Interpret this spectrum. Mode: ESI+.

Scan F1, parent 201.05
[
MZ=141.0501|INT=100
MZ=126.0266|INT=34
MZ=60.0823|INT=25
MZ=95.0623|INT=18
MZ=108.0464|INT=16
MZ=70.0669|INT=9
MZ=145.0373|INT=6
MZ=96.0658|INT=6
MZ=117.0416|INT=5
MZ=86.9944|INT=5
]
No confident match or formula. tR 2.0 min.

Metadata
Listed for the study as a whole: Bacteria, Fungi
MS platform: Q Exactive Plus
Study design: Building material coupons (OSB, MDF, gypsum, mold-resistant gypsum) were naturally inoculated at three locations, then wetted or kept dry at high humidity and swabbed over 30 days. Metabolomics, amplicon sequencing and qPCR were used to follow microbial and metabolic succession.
Material: building material coupon swab
Setting: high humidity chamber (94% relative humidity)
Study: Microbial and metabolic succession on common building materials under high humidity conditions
